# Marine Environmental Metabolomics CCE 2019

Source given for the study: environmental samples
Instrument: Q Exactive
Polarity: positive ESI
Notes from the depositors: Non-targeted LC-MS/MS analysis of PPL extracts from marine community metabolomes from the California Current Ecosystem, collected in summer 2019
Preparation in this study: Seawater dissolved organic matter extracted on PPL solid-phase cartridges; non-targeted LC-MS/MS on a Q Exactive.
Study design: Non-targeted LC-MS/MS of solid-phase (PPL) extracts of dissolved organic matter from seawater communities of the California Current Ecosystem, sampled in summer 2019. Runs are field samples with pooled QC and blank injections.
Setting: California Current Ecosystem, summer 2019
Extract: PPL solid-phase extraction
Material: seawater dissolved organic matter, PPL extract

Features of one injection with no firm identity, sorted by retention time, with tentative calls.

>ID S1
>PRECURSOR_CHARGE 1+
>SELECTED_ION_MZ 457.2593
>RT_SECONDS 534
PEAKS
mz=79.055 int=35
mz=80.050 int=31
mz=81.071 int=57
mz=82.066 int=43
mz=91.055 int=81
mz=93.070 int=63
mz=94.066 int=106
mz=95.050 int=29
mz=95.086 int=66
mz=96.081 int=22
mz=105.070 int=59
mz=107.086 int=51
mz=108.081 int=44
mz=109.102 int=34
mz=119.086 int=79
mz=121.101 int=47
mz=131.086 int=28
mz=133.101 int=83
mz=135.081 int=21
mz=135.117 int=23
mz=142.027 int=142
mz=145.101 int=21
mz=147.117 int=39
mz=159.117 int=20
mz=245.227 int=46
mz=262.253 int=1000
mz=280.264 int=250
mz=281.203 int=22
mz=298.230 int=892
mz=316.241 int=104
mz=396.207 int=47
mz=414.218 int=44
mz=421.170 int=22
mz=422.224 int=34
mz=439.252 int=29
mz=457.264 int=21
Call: Precursor loses C2H8NO4P to 316.241. Fragments with one fitting formula: 119.086 C9H11+, 107.086 C8H11+, 105.070 C8H9+, 95.086 C7H11+, 94.066 C6H8N+, 93.070 C7H9+, 91.055 C7H7+, 81.071 C6H9+.

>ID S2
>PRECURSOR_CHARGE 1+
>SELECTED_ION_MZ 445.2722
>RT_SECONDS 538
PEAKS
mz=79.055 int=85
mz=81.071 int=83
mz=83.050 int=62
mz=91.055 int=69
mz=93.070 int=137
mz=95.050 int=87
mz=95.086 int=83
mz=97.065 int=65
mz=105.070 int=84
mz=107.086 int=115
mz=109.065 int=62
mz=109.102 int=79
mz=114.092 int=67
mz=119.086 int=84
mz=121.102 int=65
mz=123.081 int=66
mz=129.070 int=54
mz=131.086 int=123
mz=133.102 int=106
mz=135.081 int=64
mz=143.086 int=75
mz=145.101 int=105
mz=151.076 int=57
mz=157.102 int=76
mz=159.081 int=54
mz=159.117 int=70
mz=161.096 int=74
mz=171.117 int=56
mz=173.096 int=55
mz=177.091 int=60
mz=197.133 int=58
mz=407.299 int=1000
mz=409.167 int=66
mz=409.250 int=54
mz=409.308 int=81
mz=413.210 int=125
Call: Fragments with one fitting formula: 173.096 C12H13O+, 171.117 C13H15+, 161.096 C11H13O+, 159.117 C12H15+, 157.102 C12H13+, 143.086 C11H11+, 135.081 C9H11O+, 131.086 C10H11+, 129.070 C10H9+, 123.081 C8H11O+, 121.102 C9H13+, 119.086 C9H11+, 114.092 C6H12NO+, 109.102 C8H13+, 109.065 C7H9O+, 107.086 C8H11+, 105.070 C8H9+, 97.065 C6H9O+, 95.086 C7H11+, 93.070 C7H9+, 91.055 C7H7+, 81.071 C6H9+, 79.055 C6H7+.

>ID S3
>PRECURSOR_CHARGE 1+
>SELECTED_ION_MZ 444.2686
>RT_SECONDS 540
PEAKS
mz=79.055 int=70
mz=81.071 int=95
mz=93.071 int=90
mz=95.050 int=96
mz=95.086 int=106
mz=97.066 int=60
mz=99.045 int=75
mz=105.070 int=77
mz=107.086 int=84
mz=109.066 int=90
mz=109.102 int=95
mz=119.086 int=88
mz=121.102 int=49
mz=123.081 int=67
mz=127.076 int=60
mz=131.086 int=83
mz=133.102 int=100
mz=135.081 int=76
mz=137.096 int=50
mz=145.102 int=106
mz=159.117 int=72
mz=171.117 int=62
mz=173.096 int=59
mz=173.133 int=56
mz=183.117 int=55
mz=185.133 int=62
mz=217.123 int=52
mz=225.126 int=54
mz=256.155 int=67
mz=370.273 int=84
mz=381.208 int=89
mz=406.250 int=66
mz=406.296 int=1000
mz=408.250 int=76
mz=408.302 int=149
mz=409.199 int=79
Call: Fragments with one fitting formula: 171.117 C13H15+, 159.117 C12H15+, 135.081 C9H11O+, 131.086 C10H11+, 127.076 C7H11O2+, 123.081 C8H11O+, 119.086 C9H11+, 109.102 C8H13+, 109.066 C7H9O+, 107.086 C8H11+, 105.070 C8H9+, 99.045 C5H7O2+, 97.066 C6H9O+, 95.086 C7H11+, 95.050 C6H7O+, 93.071 C7H9+, 81.071 C6H9+, 79.055 C6H7+.

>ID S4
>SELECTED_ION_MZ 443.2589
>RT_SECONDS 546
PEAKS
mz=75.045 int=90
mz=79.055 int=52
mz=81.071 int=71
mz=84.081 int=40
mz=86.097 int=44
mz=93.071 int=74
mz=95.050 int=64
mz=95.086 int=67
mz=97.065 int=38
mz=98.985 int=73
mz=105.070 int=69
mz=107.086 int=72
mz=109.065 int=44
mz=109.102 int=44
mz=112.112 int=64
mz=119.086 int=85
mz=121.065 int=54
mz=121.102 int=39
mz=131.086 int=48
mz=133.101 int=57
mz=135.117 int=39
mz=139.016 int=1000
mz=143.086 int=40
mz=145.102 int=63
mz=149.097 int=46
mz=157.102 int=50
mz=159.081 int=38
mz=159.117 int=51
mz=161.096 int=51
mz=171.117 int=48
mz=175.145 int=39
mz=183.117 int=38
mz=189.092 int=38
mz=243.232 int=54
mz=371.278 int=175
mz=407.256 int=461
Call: Fragments with one fitting formula: 161.096 C11H13O+, 159.117 C12H15+, 157.102 C12H13+, 121.065 C8H9O+, 119.086 C9H11+, 112.112 C7H14N+, 107.086 C8H11+, 105.070 C8H9+, 95.086 C7H11+, 95.050 C6H7O+, 93.071 C7H9+, 81.071 C6H9+, 79.055 C6H7+.

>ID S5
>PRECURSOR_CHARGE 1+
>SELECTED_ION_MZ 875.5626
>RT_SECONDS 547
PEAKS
mz=79.055 int=109 (C6H7+)
mz=81.034 int=146 (C5H5O+)
mz=81.071 int=183 (C6H9+)
mz=85.065 int=154 (C5H9O+)
mz=91.055 int=81 (C7H7+)
mz=93.070 int=183 (C7H9+)
mz=95.050 int=468 (C6H7O+)
mz=95.086 int=261 (C7H11+)
mz=105.070 int=128 (C8H9+)
mz=106.066 int=78 (C7H8N+)
mz=107.086 int=277 (C8H11+)
mz=109.102 int=110 (C8H13+)
mz=112.112 int=359 (C7H14N+)
mz=117.070 int=86 (C9H9+)
mz=119.086 int=121 (C9H11+)
mz=121.102 int=151 (C9H13+)
mz=123.044 int=295 (C7H7O2+)
mz=130.123 int=488 (C7H16NO+)
mz=133.101 int=81
mz=134.060 int=211 (C8H8NO+)
mz=135.081 int=1000 (C9H11O+)
mz=135.117 int=138 (C10H15+)
mz=145.101 int=78
mz=157.101 int=90 (C12H13+)
mz=170.081 int=368 (C8H12NO3+)
mz=177.091 int=190 (C11H13O2+)
mz=184.074 int=103 (C9H12O4+•)
mz=215.144 int=175 (C15H19O+)
mz=252.160 int=306 (C14H22NO3+)
mz=299.197 int=692 (C15H27N2O4+)
mz=508.362 int=101
mz=652.454 int=295
mz=670.468 int=128 (C40H64NO7+)
mz=821.524 int=193
mz=839.539 int=892
mz=857.554 int=508 (C48H77N2O11+ (loss of H2O))
Call: Ion formula probably C48H79N2O12+. Confidence 0.60.

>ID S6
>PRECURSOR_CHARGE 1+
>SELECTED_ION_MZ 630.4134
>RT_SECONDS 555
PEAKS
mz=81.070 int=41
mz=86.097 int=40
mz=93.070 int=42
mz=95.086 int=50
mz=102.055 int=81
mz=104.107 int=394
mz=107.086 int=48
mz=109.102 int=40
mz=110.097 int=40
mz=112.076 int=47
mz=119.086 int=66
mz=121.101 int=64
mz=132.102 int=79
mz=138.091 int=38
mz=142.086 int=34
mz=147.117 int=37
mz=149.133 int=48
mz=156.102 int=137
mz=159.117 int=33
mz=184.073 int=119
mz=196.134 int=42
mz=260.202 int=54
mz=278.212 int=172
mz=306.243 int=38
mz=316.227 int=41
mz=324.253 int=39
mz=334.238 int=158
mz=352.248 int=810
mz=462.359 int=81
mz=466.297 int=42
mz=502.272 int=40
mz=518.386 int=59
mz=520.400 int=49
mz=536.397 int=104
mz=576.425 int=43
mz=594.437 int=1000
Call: Fragments with one fitting formula: 156.102 C8H14NO2+, 132.102 C6H14NO2+, 121.101 C9H13+, 119.086 C9H11+, 104.107 C5H14NO+, 102.055 C4H8NO2+. Often a marker: 104.107 (choline); isomers are possible.

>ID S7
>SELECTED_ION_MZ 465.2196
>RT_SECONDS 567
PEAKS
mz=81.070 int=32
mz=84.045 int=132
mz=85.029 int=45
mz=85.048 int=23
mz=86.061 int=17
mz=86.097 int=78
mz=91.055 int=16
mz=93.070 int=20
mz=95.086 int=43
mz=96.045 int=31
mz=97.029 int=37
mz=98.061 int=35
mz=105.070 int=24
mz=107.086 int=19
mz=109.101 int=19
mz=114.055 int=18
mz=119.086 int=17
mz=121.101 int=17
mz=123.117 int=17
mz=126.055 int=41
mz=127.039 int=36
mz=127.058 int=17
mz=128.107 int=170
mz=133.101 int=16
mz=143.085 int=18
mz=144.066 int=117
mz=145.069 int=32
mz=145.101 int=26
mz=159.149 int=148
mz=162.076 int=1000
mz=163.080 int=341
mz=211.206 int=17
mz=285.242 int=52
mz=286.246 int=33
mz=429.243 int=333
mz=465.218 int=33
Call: Precursor loses HCl to 429.243. Fragments with one fitting formula: 159.149 C8H19N2O+, 144.066 C6H10NO3+, 128.107 C7H14NO+, 86.097 C5H12N+, 84.045 C4H6NO+.

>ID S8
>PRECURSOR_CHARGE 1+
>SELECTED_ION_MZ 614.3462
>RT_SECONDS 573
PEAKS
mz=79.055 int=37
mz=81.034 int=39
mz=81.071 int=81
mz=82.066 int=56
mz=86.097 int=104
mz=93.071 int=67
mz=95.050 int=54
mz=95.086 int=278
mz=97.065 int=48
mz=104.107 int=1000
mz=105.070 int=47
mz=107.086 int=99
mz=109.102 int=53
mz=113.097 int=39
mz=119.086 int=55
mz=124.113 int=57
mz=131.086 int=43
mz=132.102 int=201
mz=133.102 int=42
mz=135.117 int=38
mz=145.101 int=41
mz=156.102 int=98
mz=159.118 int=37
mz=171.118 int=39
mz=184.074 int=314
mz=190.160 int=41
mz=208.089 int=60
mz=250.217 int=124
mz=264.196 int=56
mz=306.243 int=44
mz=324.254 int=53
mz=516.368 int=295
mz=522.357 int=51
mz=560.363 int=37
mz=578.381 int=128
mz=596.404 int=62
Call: Fragments with one fitting formula: 156.102 C8H14NO2+, 132.102 C6H14NO2+, 124.113 C8H14N+, 119.086 C9H11+, 109.102 C8H13+, 107.086 C8H11+, 104.107 C5H14NO+, 95.086 C7H11+, 95.050 C6H7O+, 93.071 C7H9+, 86.097 C5H12N+, 82.066 C5H8N+, 81.071 C6H9+. Often a marker: 104.107 (choline); isomers are possible. Formula candidates: C31H53NO9P+, score 0.20.

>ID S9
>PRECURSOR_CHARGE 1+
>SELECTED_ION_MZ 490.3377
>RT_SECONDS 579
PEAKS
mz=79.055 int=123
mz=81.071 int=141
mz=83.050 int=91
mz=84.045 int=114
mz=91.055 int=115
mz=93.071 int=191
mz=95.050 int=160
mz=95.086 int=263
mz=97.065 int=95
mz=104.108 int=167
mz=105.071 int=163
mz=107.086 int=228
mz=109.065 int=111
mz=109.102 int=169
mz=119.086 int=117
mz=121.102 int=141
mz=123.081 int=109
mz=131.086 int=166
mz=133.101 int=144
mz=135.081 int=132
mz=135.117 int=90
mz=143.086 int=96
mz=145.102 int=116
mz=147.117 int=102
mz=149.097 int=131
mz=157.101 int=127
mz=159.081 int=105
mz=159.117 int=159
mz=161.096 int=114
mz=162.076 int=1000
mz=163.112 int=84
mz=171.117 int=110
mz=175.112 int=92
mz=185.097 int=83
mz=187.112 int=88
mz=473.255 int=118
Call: Formula candidates: C25H48NO8+, score 0.79. If C25H48NO8+: assigned ions: 187.112 C13H15O+, 185.097 C13H13O+, 175.112 C12H15O+, 171.117 C13H15+, 163.112 C11H15O+, 162.076 C6H12NO4+, 161.096 C11H13O+, 159.117 C12H15+, 159.081 C11H11O+, 157.101 C12H13+, 149.097 C10H13O+, 147.117 C11H15+, 143.086 C11H11+, 135.117 C10H15+, 135.081 C9H11O+, 131.086 C10H11+, 123.081 C8H11O+, 121.102 C9H13+, 119.086 C9H11+, 109.102 C8H13+, 109.065 C7H9O+, 107.086 C8H11+, 105.071 C8H9+, 97.065 C6H9O+, 95.086 C7H11+, 95.050 C6H7O+, 93.071 C7H9+, 91.055 C7H7+, 83.050 C5H7O+, 81.071 C6H9+, 79.055 C6H7+.

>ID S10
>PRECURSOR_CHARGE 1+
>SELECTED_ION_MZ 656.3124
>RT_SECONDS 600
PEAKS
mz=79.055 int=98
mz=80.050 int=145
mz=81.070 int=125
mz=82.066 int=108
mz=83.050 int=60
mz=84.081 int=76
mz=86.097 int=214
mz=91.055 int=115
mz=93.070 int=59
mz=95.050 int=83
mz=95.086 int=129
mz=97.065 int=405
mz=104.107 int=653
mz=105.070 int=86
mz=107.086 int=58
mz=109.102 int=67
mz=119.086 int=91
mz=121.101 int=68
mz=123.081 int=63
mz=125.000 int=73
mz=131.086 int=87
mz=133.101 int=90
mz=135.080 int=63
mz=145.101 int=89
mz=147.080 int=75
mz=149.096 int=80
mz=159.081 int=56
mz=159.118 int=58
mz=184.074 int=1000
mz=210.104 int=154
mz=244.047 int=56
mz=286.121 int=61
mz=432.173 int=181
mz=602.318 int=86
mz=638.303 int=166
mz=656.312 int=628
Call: Precursor loses H2O to 638.303. Fragments with one fitting formula: 159.118 C12H15+, 149.096 C10H13O+, 135.080 C9H11O+, 131.086 C10H11+, 123.081 C8H11O+, 121.101 C9H13+, 119.086 C9H11+, 109.102 C8H13+, 107.086 C8H11+, 105.070 C8H9+, 104.107 C5H14NO+, 97.065 C6H9O+, 95.086 C7H11+, 95.050 C6H7O+, 93.070 C7H9+, 91.055 C7H7+, 86.097 C5H12N+, 84.081 C5H10N+, 83.050 C5H7O+, 82.066 C5H8N+, 81.070 C6H9+, 80.050 C5H6N+, 79.055 C6H7+. Often a marker: 104.107 (choline); isomers are possible.

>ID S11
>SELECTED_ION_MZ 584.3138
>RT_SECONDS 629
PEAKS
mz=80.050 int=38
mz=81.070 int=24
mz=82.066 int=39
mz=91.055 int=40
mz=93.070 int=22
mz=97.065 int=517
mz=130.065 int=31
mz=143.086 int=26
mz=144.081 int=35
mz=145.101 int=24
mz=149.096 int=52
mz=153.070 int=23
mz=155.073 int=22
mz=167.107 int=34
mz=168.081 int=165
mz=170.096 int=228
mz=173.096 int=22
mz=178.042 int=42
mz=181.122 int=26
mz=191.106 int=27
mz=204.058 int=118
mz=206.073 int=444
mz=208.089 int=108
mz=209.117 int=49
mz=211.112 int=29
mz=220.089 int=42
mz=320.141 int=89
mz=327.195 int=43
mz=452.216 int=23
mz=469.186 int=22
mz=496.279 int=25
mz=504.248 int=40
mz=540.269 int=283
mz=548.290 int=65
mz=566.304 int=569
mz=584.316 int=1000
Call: Fragments with one fitting formula: 149.096 C10H13O+, 144.081 C10H10N+, 130.065 C9H8N+, 97.065 C6H9O+, 91.055 C7H7+, 82.066 C5H8N+, 80.050 C5H6N+.

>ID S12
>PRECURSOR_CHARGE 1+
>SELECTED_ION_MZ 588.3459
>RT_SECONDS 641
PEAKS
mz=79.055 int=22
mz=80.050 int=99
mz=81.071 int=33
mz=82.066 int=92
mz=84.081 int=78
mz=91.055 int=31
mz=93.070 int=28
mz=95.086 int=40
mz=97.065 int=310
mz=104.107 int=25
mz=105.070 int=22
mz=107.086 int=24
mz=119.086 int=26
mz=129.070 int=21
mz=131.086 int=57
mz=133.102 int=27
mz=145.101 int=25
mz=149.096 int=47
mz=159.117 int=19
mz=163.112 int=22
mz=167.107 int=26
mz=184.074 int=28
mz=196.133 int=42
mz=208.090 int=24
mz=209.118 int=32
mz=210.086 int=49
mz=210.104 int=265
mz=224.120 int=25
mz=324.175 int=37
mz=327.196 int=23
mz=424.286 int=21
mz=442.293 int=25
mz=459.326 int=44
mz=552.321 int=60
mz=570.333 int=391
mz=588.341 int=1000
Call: Fragments with one fitting formula: 163.112 C11H15O+, 149.096 C10H13O+, 131.086 C10H11+, 129.070 C10H9+, 119.086 C9H11+, 107.086 C8H11+, 105.070 C8H9+, 104.107 C5H14NO+, 97.065 C6H9O+, 95.086 C7H11+, 93.070 C7H9+, 84.081 C5H10N+, 82.066 C5H8N+, 80.050 C5H6N+, 79.055 C6H7+. Often a marker: 84.081 (lysine or pipecolate immonium); isomers are possible.

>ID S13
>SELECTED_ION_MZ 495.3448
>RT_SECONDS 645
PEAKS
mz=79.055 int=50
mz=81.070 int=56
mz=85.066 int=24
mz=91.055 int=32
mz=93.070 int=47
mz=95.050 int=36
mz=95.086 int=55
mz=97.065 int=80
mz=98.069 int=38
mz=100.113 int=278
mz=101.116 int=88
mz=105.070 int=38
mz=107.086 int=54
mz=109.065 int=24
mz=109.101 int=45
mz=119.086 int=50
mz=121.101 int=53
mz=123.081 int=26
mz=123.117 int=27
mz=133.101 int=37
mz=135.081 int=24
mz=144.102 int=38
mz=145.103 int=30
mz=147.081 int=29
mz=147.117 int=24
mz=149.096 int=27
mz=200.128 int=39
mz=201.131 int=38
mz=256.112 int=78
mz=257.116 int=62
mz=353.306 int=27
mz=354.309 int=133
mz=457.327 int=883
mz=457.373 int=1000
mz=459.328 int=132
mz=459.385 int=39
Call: Fragments with one fitting formula: 121.101 C9H13+, 107.086 C8H11+, 100.113 C6H14N+, 97.065 C6H9O+, 95.086 C7H11+, 81.070 C6H9+.

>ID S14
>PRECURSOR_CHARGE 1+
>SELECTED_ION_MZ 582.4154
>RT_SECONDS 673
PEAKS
mz=79.055 int=138 (C6H7+)
mz=81.070 int=350 (C6H9+)
mz=84.045 int=588 (C4H6NO+)
mz=85.029 int=179 (C4H5O2+)
mz=93.070 int=186 (C7H9+)
mz=95.086 int=527 (C7H11+)
mz=102.055 int=211 (C4H8NO2+)
mz=105.070 int=207 (C8H9+)
mz=107.086 int=377 (C8H11+)
mz=109.102 int=273 (C8H13+)
mz=119.086 int=239 (C9H11+)
mz=121.101 int=328 (C9H13+)
mz=123.117 int=166 (C9H15+)
mz=131.086 int=87 (C10H11+)
mz=133.101 int=233
mz=135.117 int=325 (C10H15+)
mz=145.102 int=317
mz=147.117 int=225 (C11H15+)
mz=149.133 int=113 (C11H17+)
mz=157.101 int=163 (C12H13+)
mz=159.117 int=490 (C12H15+)
mz=161.133 int=281 (C12H17+)
mz=171.117 int=142 (C13H15+)
mz=173.133 int=281 (C13H17+)
mz=175.148 int=195 (C13H19+)
mz=187.149 int=150 (C14H19+)
mz=189.128 int=85 (C13H17O+)
mz=199.149 int=217 (C15H19+)
mz=201.164 int=124 (C15H21+)
mz=275.237 int=243 (C19H31O+)
mz=281.295 int=338
mz=282.279 int=1000
mz=299.306 int=292
mz=463.355 int=124
mz=481.370 int=131 (C32H49O3+)
mz=537.536 int=207
Call: Ion formula C36H56NO5+; adduct and structure open. Confidence 1.00.

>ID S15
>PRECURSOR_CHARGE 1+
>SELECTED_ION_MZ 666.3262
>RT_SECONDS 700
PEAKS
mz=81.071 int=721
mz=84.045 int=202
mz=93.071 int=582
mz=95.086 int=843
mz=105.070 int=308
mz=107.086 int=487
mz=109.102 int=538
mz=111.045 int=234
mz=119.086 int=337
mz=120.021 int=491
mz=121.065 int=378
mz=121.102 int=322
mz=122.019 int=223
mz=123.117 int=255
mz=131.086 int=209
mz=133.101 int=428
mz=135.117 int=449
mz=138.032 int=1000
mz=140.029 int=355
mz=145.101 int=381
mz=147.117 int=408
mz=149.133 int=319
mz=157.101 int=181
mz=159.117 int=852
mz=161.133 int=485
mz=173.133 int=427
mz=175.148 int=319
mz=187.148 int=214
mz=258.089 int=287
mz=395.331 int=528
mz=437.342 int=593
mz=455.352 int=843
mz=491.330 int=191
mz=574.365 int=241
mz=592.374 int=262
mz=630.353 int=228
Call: Precursor loses HCl to 630.353. Fragments with one fitting formula: 173.133 C13H17+, 161.133 C12H17+, 159.117 C12H15+, 157.101 C12H13+, 149.133 C11H17+, 147.117 C11H15+, 135.117 C10H15+, 131.086 C10H11+, 123.117 C9H15+, 121.102 C9H13+, 121.065 C8H9O+, 119.086 C9H11+, 111.045 C6H7O2+, 109.102 C8H13+, 107.086 C8H11+, 105.070 C8H9+, 95.086 C7H11+, 93.071 C7H9+, 84.045 C4H6NO+, 81.071 C6H9+. Often a marker: 84.045 (glutamate or glutamine fragment); isomers are possible. Formula candidates: C30H53NO13P+, score 0.18; C37H48NO10+, score 0.12; C35H49NNaO10+, score 0.08.

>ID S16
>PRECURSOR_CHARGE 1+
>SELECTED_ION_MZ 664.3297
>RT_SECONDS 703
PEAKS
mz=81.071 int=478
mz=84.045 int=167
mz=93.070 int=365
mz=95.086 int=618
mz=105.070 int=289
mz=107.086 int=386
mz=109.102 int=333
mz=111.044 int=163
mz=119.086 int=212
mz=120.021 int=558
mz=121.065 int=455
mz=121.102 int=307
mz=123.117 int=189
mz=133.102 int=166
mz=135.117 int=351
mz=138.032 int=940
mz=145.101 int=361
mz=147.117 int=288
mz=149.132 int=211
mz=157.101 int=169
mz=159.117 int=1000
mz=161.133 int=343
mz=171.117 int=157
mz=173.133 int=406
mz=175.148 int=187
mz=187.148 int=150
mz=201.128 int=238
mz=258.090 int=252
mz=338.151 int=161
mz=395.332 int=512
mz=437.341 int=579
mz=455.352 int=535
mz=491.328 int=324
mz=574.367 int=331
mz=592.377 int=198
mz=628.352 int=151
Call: Fragments with one fitting formula: 173.133 C13H17+, 161.133 C12H17+, 159.117 C12H15+, 147.117 C11H15+, 135.117 C10H15+, 123.117 C9H15+, 121.102 C9H13+, 121.065 C8H9O+, 119.086 C9H11+, 111.044 C6H7O2+, 109.102 C8H13+, 107.086 C8H11+, 105.070 C8H9+, 95.086 C7H11+, 93.070 C7H9+, 84.045 C4H6NO+, 81.071 C6H9+. Often a marker: 84.045 (glutamate or glutamine fragment); isomers are possible.

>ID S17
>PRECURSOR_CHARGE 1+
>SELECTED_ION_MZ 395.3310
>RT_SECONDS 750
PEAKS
mz=81.070 int=115 (C6H9+)
mz=83.086 int=211 (C6H11+)
mz=93.070 int=98 (C7H9+)
mz=95.086 int=126 (C7H11+)
mz=105.070 int=61 (C8H9+)
mz=107.086 int=173 (C8H11+)
mz=109.101 int=76 (C8H13+)
mz=119.085 int=69 (C9H11+)
mz=121.101 int=86 (C9H13+)
mz=131.086 int=75 (C10H11+)
mz=143.085 int=65 (C11H11+)
mz=145.101 int=181
mz=147.116 int=67
mz=157.101 int=79 (C12H13+)
mz=159.117 int=108 (C12H15+)
mz=169.101 int=57
mz=171.117 int=131 (C13H15+)
mz=173.132 int=74 (C13H17+)
mz=185.133 int=92 (C14H17+)
mz=187.148 int=126 (C14H19+)
mz=199.148 int=125 (C15H19+)
mz=213.163 int=129
mz=215.179 int=62 (C16H23+)
mz=227.180 int=63 (C17H23+)
mz=237.164 int=90
mz=251.179 int=112
mz=253.196 int=91 (C19H25+)
mz=255.173 int=88
mz=269.191 int=161 (C19H25O+)
mz=271.205 int=284
mz=283.205 int=99
mz=297.220 int=91
mz=311.236 int=95
mz=325.253 int=159
mz=377.319 int=70
mz=395.330 int=1000 (precursor)
Call: Ion formula C28H43O+; adduct and structure open. Likely class: Steroids and steroid derivatives. Confidence 0.99.
